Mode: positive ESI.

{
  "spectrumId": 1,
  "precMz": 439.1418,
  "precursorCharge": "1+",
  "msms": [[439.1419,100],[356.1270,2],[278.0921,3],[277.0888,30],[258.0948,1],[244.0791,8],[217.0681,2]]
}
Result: Ion formula probably C15H28NaO13+. The call may need more than this one scan. (p = 0.53). It comes off at 0.3 min.
Fragment ions: m/z 439.1419 C15H28NaO13+ precursor; m/z 277.0888 C9H18NaO8+; m/z 217.0681 C7H14NaO6+

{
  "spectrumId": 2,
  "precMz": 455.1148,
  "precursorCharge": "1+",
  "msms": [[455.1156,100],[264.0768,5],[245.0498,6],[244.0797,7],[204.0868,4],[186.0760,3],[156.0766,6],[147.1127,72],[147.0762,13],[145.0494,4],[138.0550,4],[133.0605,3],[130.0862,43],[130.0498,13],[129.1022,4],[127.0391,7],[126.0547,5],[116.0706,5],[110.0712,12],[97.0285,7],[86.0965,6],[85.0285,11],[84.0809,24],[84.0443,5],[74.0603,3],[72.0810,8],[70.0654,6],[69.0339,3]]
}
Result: Small ions: 147.0762 C5H11N2O3+, 130.0498 C5H8NO3+, 116.0706 C5H10NO2+, 86.0965 C5H12N+, 85.0285 C4H5O2+, 84.0809 C5H10N+, 84.0443 C4H6NO+, 72.0810 C4H10N+, 70.0654 C4H8N+. No formula scored well. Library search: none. It comes off at 0.3 min.

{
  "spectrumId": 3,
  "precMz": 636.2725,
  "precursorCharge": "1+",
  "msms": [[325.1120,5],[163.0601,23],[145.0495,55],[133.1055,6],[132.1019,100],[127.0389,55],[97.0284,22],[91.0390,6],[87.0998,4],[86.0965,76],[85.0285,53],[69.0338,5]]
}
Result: Small ions: 91.0390 C3H7O3+, 86.0965 C5H12N+, 85.0285 C4H5O2+. No formula scored well. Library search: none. It comes off at 0.4 min.

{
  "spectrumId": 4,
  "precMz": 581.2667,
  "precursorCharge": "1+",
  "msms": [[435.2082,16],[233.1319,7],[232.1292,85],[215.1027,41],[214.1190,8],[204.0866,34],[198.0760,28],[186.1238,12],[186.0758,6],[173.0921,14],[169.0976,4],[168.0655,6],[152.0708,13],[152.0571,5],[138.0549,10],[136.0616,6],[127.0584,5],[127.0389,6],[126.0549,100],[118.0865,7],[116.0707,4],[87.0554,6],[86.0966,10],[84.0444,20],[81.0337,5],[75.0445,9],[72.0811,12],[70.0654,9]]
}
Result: Precursor loses C6H10O4 to 435.2082. Small ions: 118.0865 C5H12NO2+, 87.0554 C3H7N2O+, 86.0966 C5H12N+, 84.0444 C4H6NO+, 75.0445 C3H7O2+, 72.0811 C4H10N+, 70.0654 C4H8N+. No formula scored well. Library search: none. It comes off at 0.4 min.

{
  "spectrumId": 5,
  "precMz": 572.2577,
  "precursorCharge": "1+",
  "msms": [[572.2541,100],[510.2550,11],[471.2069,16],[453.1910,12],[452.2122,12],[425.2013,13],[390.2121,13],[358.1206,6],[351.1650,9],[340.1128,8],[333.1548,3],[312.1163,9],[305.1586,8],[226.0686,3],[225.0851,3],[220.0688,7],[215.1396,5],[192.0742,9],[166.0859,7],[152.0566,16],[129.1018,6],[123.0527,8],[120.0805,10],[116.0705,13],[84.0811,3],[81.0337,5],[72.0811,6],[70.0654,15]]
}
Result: Small ions: 120.0805 C8H10N+, 116.0705 C5H10NO2+, 84.0811 C5H10N+, 72.0811 C4H10N+, 70.0654 C4H8N+. No formula scored well. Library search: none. It comes off at 0.6 min.

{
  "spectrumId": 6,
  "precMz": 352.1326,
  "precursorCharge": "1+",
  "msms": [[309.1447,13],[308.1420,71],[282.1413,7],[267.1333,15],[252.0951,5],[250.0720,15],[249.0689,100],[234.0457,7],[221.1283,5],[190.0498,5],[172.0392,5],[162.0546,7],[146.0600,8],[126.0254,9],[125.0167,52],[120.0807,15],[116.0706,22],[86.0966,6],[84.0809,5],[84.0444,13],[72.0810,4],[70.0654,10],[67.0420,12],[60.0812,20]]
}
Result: Ion formula probably C16H22N3O4S+. (p = 0.59). It comes off at 0.6 min.
Fragment ions: m/z 308.1420 C15H22N3O2S+ (CO2 lost); m/z 267.1333 C13H19N2O4+ (C3H3NS lost); m/z 249.0689 C12H13N2O2S+; m/z 221.1283 C12H17N2O2+; m/z 190.0498 C10H8NO3+; m/z 162.0546 C9H8NO2+; m/z 146.0600 C9H8NO+; m/z 125.0167 C5H5N2S+; m/z 120.0807 C8H10N+; m/z 116.0706 C5H10NO2+; m/z 86.0966 C5H12N+; m/z 84.0809 C5H10N+; m/z 84.0444 C4H6NO+; m/z 72.0810 C4H10N+; m/z 70.0654 C4H8N+; m/z 60.0812 C3H10N+

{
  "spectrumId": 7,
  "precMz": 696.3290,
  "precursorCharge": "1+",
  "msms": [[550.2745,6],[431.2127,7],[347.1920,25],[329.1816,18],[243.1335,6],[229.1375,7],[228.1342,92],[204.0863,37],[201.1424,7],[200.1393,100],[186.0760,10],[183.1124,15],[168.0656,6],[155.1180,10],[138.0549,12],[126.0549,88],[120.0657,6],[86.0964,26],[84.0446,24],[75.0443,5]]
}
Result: C28H50N5O15+; most likely C28H49N5O15 as [M+H]+. No structure assigned. (p = 0.79). It comes off at 0.7 min.
Fragment ions: m/z 347.1920 C14H27N4O6+; m/z 243.1335 C11H19N2O4+; m/z 228.1342 C10H18N3O3+; m/z 204.0863 C8H14NO5+; m/z 200.1393 C9H18N3O2+; m/z 186.0760 C8H12NO4+; m/z 183.1124 C9H15N2O2+; m/z 168.0656 C8H10NO3+; m/z 155.1180 C8H15N2O+; m/z 138.0549 C7H8NO2+; m/z 126.0549 C6H8NO2+; m/z 120.0657 C4H10NO3+; m/z 86.0964 C5H12N+; m/z 84.0446 C4H6NO+; m/z 75.0443 C3H7O2+
Chance of each structure for C28H49N5O15 [M+H]+: 0.12 CC(=O)NC1C(NC(=O)CC(N)C(=O)NC(CC(C)C)C(=O)NC(C(=O)O)C(C)OC2OC(C)C(O)C(O)C2O)OC(CO)C(O)C1O (in silico); 0.88 something else

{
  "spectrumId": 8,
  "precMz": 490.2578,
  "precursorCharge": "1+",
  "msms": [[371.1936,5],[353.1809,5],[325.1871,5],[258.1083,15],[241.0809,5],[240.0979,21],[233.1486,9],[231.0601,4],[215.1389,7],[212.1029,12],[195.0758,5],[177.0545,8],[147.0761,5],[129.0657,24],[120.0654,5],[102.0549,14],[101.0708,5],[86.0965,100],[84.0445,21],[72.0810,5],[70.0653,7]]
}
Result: Small ions: 147.0761 C5H11N2O3+, 129.0657 C5H9N2O2+, 120.0654 C4H10NO3+, 102.0549 C4H8NO2+, 101.0708 C4H9N2O+, 86.0965 C5H12N+, 84.0445 C4H6NO+, 70.0653 C4H8N+. No formula scored well. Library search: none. It comes off at 0.7 min.

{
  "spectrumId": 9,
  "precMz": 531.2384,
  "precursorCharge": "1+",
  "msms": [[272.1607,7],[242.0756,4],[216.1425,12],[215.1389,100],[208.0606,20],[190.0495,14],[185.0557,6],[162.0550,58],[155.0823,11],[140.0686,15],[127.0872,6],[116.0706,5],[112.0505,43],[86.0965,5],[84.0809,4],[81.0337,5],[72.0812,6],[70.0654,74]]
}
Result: C21H35N6O10+; most likely C21H34N6O10 as [M+H]+. No structure assigned. (p = 0.83). It comes off at 0.8 min.
Fragment ions: m/z 272.1607 C12H22N3O4+; m/z 215.1389 C10H19N2O3+; m/z 190.0495 C10H8NO3+; m/z 162.0550 C9H8NO2+; m/z 155.0823 C7H11N2O2+; m/z 140.0686 C5H8N4O+•; m/z 127.0872 C6H11N2O+; m/z 116.0706 C5H10NO2+; m/z 112.0505 C4H6N3O+; m/z 86.0965 C5H12N+; m/z 84.0809 C5H10N+; m/z 81.0337 C5H5O+; m/z 72.0812 C4H10N+; m/z 70.0654 C4H8N+
Chance of each structure for C21H34N6O10 [M+H]+: 0.13 CC(C)C(NC(=O)C1CCCN1C(=O)CNC(=O)CNC(=O)C(CC(=O)O)NC(=O)C(N)CO)C(=O)O (in silico); 0.87 something else

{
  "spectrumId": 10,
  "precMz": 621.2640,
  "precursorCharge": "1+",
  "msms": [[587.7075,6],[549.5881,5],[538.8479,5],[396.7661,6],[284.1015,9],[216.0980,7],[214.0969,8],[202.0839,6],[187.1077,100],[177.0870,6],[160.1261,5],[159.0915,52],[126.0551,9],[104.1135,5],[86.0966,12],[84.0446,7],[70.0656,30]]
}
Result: Small ions: 159.0915 C10H11N2+, 86.0966 C5H12N+, 84.0446 C4H6NO+, 70.0656 C4H8N+. No formula scored well. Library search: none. It comes off at 0.8 min.

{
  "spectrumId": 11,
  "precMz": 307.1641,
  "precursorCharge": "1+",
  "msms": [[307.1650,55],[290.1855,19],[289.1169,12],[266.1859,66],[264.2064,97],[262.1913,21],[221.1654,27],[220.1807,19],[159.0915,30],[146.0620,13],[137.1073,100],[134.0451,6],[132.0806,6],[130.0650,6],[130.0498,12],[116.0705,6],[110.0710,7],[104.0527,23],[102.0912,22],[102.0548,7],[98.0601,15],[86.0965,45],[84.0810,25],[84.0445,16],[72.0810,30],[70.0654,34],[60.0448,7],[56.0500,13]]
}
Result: Ion formula probably C14H24N2NaO4+. This ion alone may not settle the call. (p = 0.73). It comes off at 0.9 min.
Fragment ions: m/z 307.1650 C14H24N2NaO4+ precursor; m/z 221.1654 C13H21N2O+ (CH3NaO3 lost); m/z 159.0915 C10H11N2+; m/z 137.1073 C8H13N2+; m/z 134.0451 C4H8NO4+; m/z 132.0806 C9H10N+; m/z 130.0650 C9H8N+; m/z 130.0498 C5H8NO3+; m/z 116.0705 C5H10NO2+; m/z 102.0912 C5H12NO+; m/z 102.0548 C4H8NO2+; m/z 98.0601 C5H8NO+; m/z 86.0965 C5H12N+; m/z 84.0810 C5H10N+; m/z 84.0445 C4H6NO+; m/z 72.0810 C4H10N+; m/z 70.0654 C4H8N+; m/z 60.0448 C2H6NO+; m/z 56.0500 C3H6N+

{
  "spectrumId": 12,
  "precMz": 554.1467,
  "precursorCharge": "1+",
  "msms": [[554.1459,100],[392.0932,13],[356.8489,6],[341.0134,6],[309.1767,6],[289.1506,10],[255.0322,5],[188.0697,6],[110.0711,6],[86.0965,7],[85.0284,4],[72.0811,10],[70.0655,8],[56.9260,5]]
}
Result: Ion formula probably C22H29NNaO14+. This ion alone may not settle the call. (p = 0.65). It comes off at 0.9 min.
Fragment ions: m/z 554.1459 C22H29NNaO14+ precursor; m/z 392.0932 C16H19NNaO9+; m/z 255.0322 C5H12NaO10+; m/z 188.0697 C11H10NO2+; m/z 86.0965 C5H12N+; m/z 85.0284 C4H5O2+; m/z 72.0811 C4H10N+; m/z 70.0655 C4H8N+

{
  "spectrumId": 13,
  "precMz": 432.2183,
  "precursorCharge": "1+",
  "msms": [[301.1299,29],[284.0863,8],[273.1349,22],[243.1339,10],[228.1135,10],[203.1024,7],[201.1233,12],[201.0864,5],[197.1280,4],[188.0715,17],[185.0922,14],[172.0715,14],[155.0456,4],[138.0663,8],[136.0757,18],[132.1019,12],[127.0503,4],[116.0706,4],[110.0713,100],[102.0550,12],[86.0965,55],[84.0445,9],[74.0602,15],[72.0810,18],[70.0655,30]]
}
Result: Small ions: 102.0550 C4H8NO2+, 86.0965 C5H12N+, 84.0445 C4H6NO+, 74.0602 C3H8NO+, 72.0810 C4H10N+, 70.0655 C4H8N+. No formula scored well. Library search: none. It comes off at 1.1 min.

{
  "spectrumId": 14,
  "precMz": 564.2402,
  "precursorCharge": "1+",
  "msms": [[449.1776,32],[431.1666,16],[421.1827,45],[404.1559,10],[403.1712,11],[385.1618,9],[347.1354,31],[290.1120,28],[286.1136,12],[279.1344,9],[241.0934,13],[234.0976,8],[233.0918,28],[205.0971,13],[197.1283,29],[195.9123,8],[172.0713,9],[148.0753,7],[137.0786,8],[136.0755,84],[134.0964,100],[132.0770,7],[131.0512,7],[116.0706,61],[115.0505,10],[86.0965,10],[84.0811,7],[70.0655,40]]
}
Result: Small ions: 134.0964 C9H12N+, 116.0706 C5H10NO2+, 86.0965 C5H12N+, 84.0811 C5H10N+, 70.0655 C4H8N+. No formula scored well. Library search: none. It comes off at 1.1 min.

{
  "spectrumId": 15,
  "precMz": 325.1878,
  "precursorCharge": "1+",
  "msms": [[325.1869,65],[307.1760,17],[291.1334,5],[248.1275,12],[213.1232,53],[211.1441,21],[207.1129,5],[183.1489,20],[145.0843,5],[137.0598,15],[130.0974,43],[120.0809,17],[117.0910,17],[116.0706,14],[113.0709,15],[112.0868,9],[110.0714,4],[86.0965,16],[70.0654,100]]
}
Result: Candidate ion formulas, none certain: C15H25N4O4+ (score 0.70, explains 95%). If right, neutral C15H24N4O4, [M+H]+. Under C15H25N4O4+: assigned ions: 307.1760 C15H23N4O3+, 248.1275 C14H18NO3+, 213.1232 C10H17N2O3+, 211.1441 C11H19N2O2+, 207.1129 C11H15N2O2+, 183.1489 C10H19N2O+, 137.0598 C8H9O2+, 130.0974 C5H12N3O+, 120.0809 C8H10N+, 117.0910 C6H13O2+, 116.0706 C5H10NO2+, 113.0709 C5H9N2O+, 112.0868 C5H10N3+, 110.0714 C5H8N3+, 86.0965 C5H12N+, 70.0654 C4H8N+. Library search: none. It comes off at 1.1 min.

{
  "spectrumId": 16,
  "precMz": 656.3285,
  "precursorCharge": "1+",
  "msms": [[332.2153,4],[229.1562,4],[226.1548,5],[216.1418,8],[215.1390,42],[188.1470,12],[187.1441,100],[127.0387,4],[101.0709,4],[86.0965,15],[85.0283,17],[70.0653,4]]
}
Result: Small ions: 86.0965 C5H12N+, 85.0283 C4H5O2+. No formula scored well. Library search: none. It comes off at 1.1 min.

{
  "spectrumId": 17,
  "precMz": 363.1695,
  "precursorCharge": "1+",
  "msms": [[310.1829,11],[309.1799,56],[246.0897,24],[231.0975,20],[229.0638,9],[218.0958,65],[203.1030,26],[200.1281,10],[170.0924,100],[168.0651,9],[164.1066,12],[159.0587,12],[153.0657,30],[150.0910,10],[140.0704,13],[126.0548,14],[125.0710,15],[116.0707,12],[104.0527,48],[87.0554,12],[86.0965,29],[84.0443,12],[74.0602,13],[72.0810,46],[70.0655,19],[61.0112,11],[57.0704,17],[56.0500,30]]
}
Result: C14H27N4O5S+; most likely C14H26N4O5S as [M+H]+. No structure assigned. (p = 0.74). It comes off at 1.2 min.
Fragment ions: m/z 246.0897 C9H16N3O3S+; m/z 231.0975 C9H15N2O5+; m/z 229.0638 C9H13N2O3S+; m/z 218.0958 C8H16N3O2S+; m/z 203.1030 C8H15N2O4+; m/z 200.1281 C10H18NO3+; m/z 170.0924 C7H12N3O2+; m/z 168.0651 C8H10NO3+; m/z 164.1066 C10H14NO+; m/z 159.0587 C6H11N2OS+; m/z 153.0657 C7H9N2O2+; m/z 150.0910 C9H12NO+; m/z 140.0704 C7H10NO2+; m/z 126.0548 C6H8NO2+; m/z 125.0710 C6H9N2O+; m/z 116.0707 C5H10NO2+; m/z 104.0527 C4H10NS+; m/z 87.0554 C3H7N2O+; m/z 86.0965 C5H12N+; m/z 84.0443 C4H6NO+; m/z 74.0602 C3H8NO+; m/z 72.0810 C4H10N+; m/z 70.0655 C4H8N+; m/z 61.0112 C2H5S+; m/z 57.0704 C4H9+; m/z 56.0500 C3H6N+
Chance of each structure for C14H26N4O5S [M+H]+: 0.14 Asn-Met-Val, CSCCC(NC(=O)C(N)CC(N)=O)C(=O)NC(C(=O)O)C(C)C; 0.10 Met-Asn-Val, CSCCC(N)C(=O)NC(CC(N)=O)C(=O)NC(C(=O)O)C(C)C; 0.07 CSCCC(N)C(=O)NC(CC(=O)O)C(=O)NC(C(N)=O)C(C)C; 0.03 CSCCC(NC(=O)CNC(=O)CN)C(=O)NC(C(=O)O)C(C)C (in silico); 0.03 CSCCC(NC(=O)C(C)NC(N)=O)C(=O)NC(C(=O)O)C(C)C (in silico); 0.63 something else

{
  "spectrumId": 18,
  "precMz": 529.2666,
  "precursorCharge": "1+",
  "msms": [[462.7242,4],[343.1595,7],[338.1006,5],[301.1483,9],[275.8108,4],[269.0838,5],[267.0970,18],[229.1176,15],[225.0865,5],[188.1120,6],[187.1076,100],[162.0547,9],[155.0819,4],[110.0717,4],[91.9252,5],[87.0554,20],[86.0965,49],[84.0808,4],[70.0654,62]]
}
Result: Small ions: 87.0554 C3H7N2O+, 86.0965 C5H12N+, 70.0654 C4H8N+. No formula scored well. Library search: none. It comes off at 1.2 min.

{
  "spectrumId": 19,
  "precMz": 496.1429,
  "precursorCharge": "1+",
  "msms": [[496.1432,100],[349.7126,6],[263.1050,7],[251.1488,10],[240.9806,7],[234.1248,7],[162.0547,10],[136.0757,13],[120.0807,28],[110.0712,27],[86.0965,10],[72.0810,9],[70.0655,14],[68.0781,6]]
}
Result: Ion formula probably C22H26NO12+. This ion alone may not settle the call. (p = 0.84). It comes off at 1.2 min.
Fragment ions: m/z 496.1432 C22H26NO12+ precursor; m/z 263.1050 C18H15O2+; m/z 234.1248 C14H18O3+•; m/z 162.0547 C9H8NO2+; m/z 136.0757 C8H10NO+; m/z 120.0807 C8H10N+; m/z 86.0965 C5H12N+; m/z 72.0810 C4H10N+; m/z 70.0655 C4H8N+

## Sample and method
Organism: Mus musculus
MS platform: Q Exactive
Study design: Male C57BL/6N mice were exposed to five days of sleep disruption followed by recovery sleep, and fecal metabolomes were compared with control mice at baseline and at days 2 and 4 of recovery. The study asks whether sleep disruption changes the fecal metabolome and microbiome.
Material: feces
Method: C18 UHPLC, Q Exactive, positive mode
Strain: C57BL/6N
Dataset: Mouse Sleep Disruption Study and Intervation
